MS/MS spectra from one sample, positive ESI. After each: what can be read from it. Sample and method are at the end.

{"id": "S1", "precursor_mz": 740.5164, "peak_list": {"112.047": 0.391, "126.138": 0.370, "164.080": 0.418, "185.081": [0.319, "C9H13O4+"], "185.130": 0.327, "193.995": 0.327, "226.110": 0.446, "227.024": 0.343, "233.088": 0.267, "238.177": 0.279, "242.134": 0.434, "263.237": [0.777, "C18H31O+"], "279.093": 0.323, "280.154": [0.319, "C15H22NO4+"], "295.106": [0.319, "C15H20O4P+"], "307.288": 0.359, "392.272": 0.638, "395.258": [0.287, "C26H35O3+"], "431.205": 0.311, "485.423": 0.259, "493.407": 0.426, "495.445": 0.295, "513.390": 0.295, "521.339": [0.259, "C30H50O5P+"], "573.480": 0.343, "575.514": 0.287, "599.439": [0.387, "C34H64O6P+"], "599.515": [1.000, "C36H72O4P+"], "600.489": 0.598, "600.542": 0.267, "601.514": 0.291, "603.533": [0.331, "C39H71O4+"], "736.597": 0.323, "737.610": 0.383, "738.528": 0.454, "738.604": 0.343}}
Result: Ion formula probably C41H75NO8P+. This scan alone may not settle the call. Confidence 0.82. Eluted at 10.1 min.

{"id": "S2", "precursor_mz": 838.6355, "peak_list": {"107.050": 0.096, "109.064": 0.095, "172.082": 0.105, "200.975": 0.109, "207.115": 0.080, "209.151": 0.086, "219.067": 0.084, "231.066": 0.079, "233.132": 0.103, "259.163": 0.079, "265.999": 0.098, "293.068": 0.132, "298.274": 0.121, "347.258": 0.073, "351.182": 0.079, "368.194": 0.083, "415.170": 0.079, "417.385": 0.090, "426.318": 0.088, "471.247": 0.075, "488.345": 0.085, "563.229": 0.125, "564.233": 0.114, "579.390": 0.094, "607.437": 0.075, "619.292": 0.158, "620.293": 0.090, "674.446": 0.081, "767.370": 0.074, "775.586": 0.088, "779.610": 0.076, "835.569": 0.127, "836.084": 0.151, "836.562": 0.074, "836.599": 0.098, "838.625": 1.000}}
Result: Ion formula probably C46H89NNaO10+. Another ion of the same compound would help confirm this. Eluted at 9.9 min.

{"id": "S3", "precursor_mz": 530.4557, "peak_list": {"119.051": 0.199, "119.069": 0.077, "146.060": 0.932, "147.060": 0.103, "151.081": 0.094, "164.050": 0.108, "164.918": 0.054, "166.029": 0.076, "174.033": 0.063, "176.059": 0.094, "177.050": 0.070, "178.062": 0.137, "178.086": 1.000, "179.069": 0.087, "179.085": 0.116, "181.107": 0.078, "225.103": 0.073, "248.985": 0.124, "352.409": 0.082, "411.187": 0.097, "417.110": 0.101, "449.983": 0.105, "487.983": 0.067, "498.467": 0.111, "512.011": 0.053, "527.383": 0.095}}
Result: Tentative formulas, best first: C34H60NO3+ (54% of fragment height). If right, neutral C34H59NO3, [M+H]+. If C34H60NO3+: fragment formulas: 179.085 C14H11+, 179.069 C10H11O3+, 178.086 C10H12NO2+, 146.060 C9H8NO+, 119.069 C5H11O3+. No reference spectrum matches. Eluted at 11.0 min.

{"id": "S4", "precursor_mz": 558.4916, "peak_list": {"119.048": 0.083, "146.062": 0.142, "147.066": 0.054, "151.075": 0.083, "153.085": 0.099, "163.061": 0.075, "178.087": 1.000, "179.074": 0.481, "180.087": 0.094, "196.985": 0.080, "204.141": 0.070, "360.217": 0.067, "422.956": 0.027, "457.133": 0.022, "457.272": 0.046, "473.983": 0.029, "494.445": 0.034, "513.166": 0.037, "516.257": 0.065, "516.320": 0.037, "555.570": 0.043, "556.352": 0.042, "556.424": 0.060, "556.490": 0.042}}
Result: Tentative formulas, best first: C33H68NO3S+ (46% of fragment height). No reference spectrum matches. Eluted at 12.0 min.

{"id": "S5", "precursor_mz": 887.5689, "peak_list": {"111.082": 0.151, "117.092": [0.161, "C6H13O2+"], "125.075": 0.125, "217.103": 0.095, "254.107": 0.111, "261.229": [0.161, "C12H29N4O2+"], "330.837": 0.142, "357.248": [0.122, "C17H33N4O4+"], "359.172": 0.107, "369.228": 0.095, "467.359": 0.095, "469.311": [0.095, "C33H41O2+"], "482.247": 0.146, "501.338": 0.084, "519.238": [0.087, "C32H31N4O3+"], "533.249": 0.501, "549.274": 0.131, "552.266": 0.136, "589.433": 0.089, "592.254": 0.212, "593.269": 0.835, "594.287": [0.168, "C37H40NO6+"], "608.262": 0.189, "609.273": [0.385, "C35H37N4O6+"], "610.266": 0.139, "630.454": [0.101, "C41H60NO4+"], "719.277": 0.091, "727.421": [0.097, "C46H55N4O4+"], "728.496": 0.088, "738.576": [0.145, "C52H72N3+"], "768.610": 0.092, "838.498": 0.097, "869.089": 0.098, "870.558": 0.195, "885.680": 0.253, "887.559": [1.000, "precursor"]}}
Result: Ion formula probably C55H75N4O6+. Confidence 0.57. Eluted at 10.2 min.

{"id": "S6", "precursor_mz": 907.5347, "peak_list": {"101.069": 0.015, "158.964": 0.016, "195.065": 0.020, "262.023": 0.021, "327.189": 0.017, "334.142": 0.014, "356.067": 0.017, "372.252": 0.015, "465.030": 0.014, "509.223": 0.021, "537.189": 0.013, "541.225": 0.014, "553.139": 0.015, "553.219": 1.000, "553.333": 0.029, "554.121": 0.013, "554.159": 0.014, "554.222": 0.317, "555.223": 0.087, "556.197": 0.023, "569.216": 0.019, "584.226": 0.014, "597.205": [0.065, "C34H30N4NaO5+"], "599.247": 0.015, "613.431": 0.013, "628.225": 0.031, "629.180": 0.022, "629.239": 0.314, "630.250": 0.110, "631.232": 0.040, "631.267": 0.027, "631.396": 0.015, "837.623": 0.017, "838.624": 0.013, "866.011": 0.018, "907.524": [0.148, "precursor"]}}
Result: Ion formula probably C55H72N4NaO6+. Confidence 0.51. Eluted at 11.5 min.
Ranked candidates for C55H72N4O6 [M+Na]+: Pheophytin-b, C=Cc1c(C)c2cc3nc(c4c5[nH]c(cc6nc(cc1[nH]2)C(C=O)=C6CC)c(C)c5C(=O)C4C(=O)OC)C(CCC(=O)OCC=C(C)CCCC(C)CCCC(C)CCCC(C)C)C3C: 0.12; not listed: 0.88

{"id": "S7", "precursor_mz": 885.5491, "peak_list": {"133.100": [0.063, "C10H13+"], "158.960": 0.044, "447.352": [0.047, "C22H47N4O5+"], "473.279": 0.065, "474.195": 0.040, "485.371": 0.045, "508.050": 0.045, "520.382": 0.046, "533.256": [0.057, "C33H33N4O3+"], "544.122": 0.041, "545.217": [0.054, "C33H29N4O4+"], "547.237": [0.668, "C33H31N4O4+"], "548.242": 0.268, "549.264": [0.069, "C36H37O5+"], "575.244": 0.036, "579.291": 0.041, "606.241": 0.328, "607.253": [1.000, "C35H35N4O6+"], "607.380": 0.042, "607.409": 0.043, "608.262": 0.415, "608.734": 0.035, "609.258": 0.170, "610.275": 0.048, "615.535": 0.044, "719.582": 0.035, "725.563": [0.050, "C53H73O+"], "755.586": 0.077, "858.573": 0.060, "858.715": 0.065, "869.518": [0.059, "C54H69N4O6+ (CH4 lost)"], "870.677": 0.056, "882.714": 0.053, "883.428": 0.044, "883.674": 0.050, "885.554": [0.531, "precursor"]}}
Result: Ion C55H73N4O6+, likely [M+H]+ of C55H72N4O6; structure open. Class: Tetrapyrroles and derivatives. Confidence 0.85. Eluted at 11.5 min.
Ranked candidates for C55H72N4O6 [M+H]+: C=CC1=C(C)C2=NC1=CC1=NC(=C(CC)C1=CO)C=c1[nH]c3c(c1C)C(=O)C(C(=O)OC)C=3C1=NC(=C2)C(C)C1CCC(=O)OCC=C(C)CCCC(C)CCCC(C)CCCC(C)C: 0.30; C=CC1=C(C)C2=NC1=CC1=NC(=CC3=NC4=C(C5=NC(=C2)C(C)C5CCC(=O)OCC=C(C)CCCC(C)CCCC(C)CCCC(C)C)C(O)(C(=O)OC)C(=O)C4=C3C)C(CC)=C1C: 0.07; C=CC1=C2C=C3N=C(C=c4[nH]c5c(c4C)C(=O)C(C(=O)OC)C=5C4=NC(=CC(=N2)C1=CO)C(C)C4CCC(=O)OCC=C(C)CCCC(C)CCCC(C)CCCC(C)C)C(CC)=C3C: 0.04; not listed: 0.59

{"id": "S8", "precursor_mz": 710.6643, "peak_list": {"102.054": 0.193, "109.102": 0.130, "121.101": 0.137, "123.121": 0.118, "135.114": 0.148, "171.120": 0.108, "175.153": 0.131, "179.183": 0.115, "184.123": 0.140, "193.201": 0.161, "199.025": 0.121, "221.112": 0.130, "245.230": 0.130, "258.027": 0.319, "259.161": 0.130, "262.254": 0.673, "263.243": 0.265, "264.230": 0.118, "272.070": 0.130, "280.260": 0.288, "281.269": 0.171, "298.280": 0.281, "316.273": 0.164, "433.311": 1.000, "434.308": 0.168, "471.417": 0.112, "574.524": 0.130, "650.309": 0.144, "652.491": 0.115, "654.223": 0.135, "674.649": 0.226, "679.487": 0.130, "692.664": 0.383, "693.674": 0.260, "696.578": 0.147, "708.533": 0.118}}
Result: Ion formula probably C44H88NO5+. Some main peaks are unassigned, so the spectrum may be mixed. Eluted at 10.1 min.

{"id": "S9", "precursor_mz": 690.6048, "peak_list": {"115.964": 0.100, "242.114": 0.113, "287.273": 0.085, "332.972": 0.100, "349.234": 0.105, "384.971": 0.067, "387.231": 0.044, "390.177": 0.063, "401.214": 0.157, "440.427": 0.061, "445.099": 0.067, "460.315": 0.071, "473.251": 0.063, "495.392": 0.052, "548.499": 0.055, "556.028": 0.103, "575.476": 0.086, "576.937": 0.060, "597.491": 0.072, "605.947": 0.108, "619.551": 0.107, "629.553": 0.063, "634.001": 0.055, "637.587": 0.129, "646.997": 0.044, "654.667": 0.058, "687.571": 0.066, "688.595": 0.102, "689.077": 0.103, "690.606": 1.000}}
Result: Ion formula probably C43H80NO5+. This scan alone may not settle the call. Eluted at 11.3 min.

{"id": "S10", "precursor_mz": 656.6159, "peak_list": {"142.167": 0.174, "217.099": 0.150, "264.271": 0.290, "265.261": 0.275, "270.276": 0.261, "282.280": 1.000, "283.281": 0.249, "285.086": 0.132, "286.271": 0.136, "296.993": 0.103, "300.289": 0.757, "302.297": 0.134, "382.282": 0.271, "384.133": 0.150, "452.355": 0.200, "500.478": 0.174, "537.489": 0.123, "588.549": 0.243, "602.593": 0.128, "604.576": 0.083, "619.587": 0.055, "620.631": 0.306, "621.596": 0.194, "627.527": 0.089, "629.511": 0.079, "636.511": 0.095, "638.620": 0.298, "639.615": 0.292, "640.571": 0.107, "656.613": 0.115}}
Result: Tentatively the lipid Cer 40:0;O4 (C40H81NO5, [M+H]+). Eluted at 11.4 min.

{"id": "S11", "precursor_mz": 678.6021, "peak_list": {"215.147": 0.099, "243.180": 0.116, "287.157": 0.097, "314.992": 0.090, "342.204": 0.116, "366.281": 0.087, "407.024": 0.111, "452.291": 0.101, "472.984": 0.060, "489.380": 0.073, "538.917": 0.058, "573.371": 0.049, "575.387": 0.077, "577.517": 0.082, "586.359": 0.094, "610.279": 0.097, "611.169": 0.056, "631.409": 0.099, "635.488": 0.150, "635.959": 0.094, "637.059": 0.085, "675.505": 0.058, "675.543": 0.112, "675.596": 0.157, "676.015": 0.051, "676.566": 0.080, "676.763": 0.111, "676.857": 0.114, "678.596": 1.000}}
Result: Ion formula probably C40H81NNaO5+. Another ion of the same compound would help confirm this. Eluted at 11.5 min.

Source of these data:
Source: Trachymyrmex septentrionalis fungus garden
Instrument: maXis
Method: C18 UHPLC, maXis Q-TOF ESI
Extract: DCM:MeOH 2:1
Material: fungus garden
Study: 20180213 NSF FGA metadata MassIVE
Keywords: Fungus-growing Ants, Trachymyrmex septentrionalis
